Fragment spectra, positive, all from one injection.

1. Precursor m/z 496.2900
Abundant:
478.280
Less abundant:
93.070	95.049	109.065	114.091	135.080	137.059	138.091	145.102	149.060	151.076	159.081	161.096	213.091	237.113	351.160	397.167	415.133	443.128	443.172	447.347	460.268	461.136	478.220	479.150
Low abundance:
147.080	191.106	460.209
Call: Fragments with one fitting formula: 138.091 C8H12NO+, 109.065 C7H9O+, 95.049 C6H7O+. Elutes at 267 s.

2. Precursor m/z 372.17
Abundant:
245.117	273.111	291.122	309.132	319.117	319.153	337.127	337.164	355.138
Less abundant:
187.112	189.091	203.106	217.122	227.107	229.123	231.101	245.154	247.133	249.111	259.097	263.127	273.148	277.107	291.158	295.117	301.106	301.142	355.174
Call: Likely calcium adduct ion: CaC16H30NO6+. Estimated probability 0.80. Elutes at 272 s.

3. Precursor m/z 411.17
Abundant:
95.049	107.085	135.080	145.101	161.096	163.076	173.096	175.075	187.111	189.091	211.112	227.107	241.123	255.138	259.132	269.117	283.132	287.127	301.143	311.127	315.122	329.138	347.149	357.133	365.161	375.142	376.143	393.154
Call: Likely calcium adduct ion: CaC16H34NO6Cl+. Estimated probability 0.68. Elutes at 287 s.

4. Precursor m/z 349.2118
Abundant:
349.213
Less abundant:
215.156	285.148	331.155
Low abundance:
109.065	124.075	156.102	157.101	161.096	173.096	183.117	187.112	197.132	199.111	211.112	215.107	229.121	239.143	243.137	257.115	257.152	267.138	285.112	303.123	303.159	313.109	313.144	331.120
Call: Likely calcium adduct ion: CaC13H33N4O4+. Estimated probability 0.56. Elutes at 296 s.

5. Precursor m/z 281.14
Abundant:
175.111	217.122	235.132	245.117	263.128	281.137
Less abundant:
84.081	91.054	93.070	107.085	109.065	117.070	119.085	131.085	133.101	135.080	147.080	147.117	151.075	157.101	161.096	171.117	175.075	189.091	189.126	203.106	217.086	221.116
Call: Fragments with one fitting formula: 119.085 C9H11+, 109.065 C7H9O+, 84.081 C5H10N+. Often a marker: 84.081 (lysine or pipecolate immonium); isomers are possible. Elutes at 303 s.

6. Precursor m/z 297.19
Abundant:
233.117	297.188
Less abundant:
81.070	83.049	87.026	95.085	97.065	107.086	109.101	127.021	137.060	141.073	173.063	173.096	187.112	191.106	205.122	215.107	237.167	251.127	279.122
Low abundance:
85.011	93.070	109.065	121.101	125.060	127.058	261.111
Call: Fragments with one fitting formula: 109.101 C8H13+, 95.085 C7H11+, 81.070 C6H9+. Elutes at 316 s.

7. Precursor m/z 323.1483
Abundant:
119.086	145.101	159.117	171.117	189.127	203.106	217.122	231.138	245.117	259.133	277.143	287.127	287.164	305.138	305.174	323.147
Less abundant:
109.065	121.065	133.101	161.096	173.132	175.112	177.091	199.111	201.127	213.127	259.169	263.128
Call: Fragments with one fitting formula: 171.117 C13H15+, 159.117 C12H15+, 119.086 C9H11+. Elutes at 369 s.

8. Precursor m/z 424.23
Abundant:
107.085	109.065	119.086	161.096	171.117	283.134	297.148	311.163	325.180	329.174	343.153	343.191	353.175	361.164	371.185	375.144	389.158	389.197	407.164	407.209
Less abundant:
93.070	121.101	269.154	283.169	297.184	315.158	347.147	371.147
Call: Fragments with one fitting formula: 119.086 C9H11+, 109.065 C7H9O+, 107.085 C8H11+. Elutes at 414 s.

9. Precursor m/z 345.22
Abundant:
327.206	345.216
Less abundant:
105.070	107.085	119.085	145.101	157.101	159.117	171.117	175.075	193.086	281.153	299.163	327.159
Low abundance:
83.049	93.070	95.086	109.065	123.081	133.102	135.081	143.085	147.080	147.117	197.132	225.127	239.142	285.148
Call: Fragments with one fitting formula: 171.117 C13H15+, 119.085 C9H11+, 107.085 C8H11+. Elutes at 436 s.

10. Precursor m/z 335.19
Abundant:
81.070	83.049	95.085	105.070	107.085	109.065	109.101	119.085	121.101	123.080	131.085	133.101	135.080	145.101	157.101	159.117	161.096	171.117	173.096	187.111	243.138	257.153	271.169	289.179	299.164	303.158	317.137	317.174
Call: Likely calcium adduct ion: CaC18H31O3+. Estimated probability 0.65. Elutes at 468 s.

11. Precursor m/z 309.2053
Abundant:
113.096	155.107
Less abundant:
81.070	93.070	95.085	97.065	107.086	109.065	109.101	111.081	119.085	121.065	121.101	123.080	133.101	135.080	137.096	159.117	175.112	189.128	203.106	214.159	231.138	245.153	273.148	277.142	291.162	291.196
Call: The ion at 155.107 would be the monomer if this is a proton-bound dimer. Fragments with one fitting formula: 155.107 C9H15O2+, 113.096 C7H13O+, 97.065 C6H9O+. Elutes at 470 s.

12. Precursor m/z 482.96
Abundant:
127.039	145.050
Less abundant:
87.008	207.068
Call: Fragments with one fitting formula: 145.050 C6H9O4+, 127.039 C6H7O3+, 87.008 C3H3O3+. Elutes at 504 s.

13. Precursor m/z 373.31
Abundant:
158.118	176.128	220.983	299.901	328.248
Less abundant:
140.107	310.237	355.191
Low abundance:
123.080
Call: Fragments with one fitting formula: 158.118 C8H16NO2+, 140.107 C8H14NO+. Elutes at 532 s.

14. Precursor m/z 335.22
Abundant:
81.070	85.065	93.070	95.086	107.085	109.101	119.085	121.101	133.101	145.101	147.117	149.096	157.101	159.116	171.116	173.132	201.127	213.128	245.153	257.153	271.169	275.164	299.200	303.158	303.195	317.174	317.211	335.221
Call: Fragments with one fitting formula: 159.116 C12H15+, 149.096 C10H13O+, 119.085 C9H11+. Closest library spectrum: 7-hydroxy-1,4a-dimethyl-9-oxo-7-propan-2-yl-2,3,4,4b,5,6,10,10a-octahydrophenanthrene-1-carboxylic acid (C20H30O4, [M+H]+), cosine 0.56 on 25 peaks; too weak to name it. Elutes at 550 s.

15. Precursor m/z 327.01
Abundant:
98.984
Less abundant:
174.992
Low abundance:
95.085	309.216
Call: No annotation. Elutes at 559 s.

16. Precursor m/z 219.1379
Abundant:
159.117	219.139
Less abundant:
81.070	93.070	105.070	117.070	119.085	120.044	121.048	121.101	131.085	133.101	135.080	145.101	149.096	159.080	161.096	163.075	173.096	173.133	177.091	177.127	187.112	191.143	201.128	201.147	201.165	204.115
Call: Fragments with one fitting formula: 173.133 C13H17+, 159.117 C12H15+, 131.085 C10H11+. Elutes at 574 s.

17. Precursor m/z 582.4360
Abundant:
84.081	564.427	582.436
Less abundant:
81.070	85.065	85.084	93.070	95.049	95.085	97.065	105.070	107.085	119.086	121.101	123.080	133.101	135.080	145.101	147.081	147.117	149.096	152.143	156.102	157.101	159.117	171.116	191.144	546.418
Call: Fragments with one fitting formula: 95.049 C6H7O+, 84.081 C5H10N+, 81.070 C6H9+. Often a marker: 84.081 (lysine or pipecolate immonium); isomers are possible. Elutes at 578 s.

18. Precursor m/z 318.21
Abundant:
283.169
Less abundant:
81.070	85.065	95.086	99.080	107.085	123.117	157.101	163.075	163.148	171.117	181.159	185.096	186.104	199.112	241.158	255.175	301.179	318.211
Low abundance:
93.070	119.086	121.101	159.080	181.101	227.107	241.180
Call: Fragments with one fitting formula: 107.085 C8H11+, 99.080 C6H11O+, 81.070 C6H9+. Elutes at 581 s.

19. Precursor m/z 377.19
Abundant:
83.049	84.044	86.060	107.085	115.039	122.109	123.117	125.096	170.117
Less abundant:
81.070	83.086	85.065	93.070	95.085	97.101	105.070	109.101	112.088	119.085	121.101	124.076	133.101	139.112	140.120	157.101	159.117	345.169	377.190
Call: Fragments with one fitting formula: 125.096 C8H13O+, 123.117 C9H15+, 84.044 C4H6NO+. Often a marker: 84.044 (glutamate or glutamine fragment); isomers are possible. Elutes at 583 s.
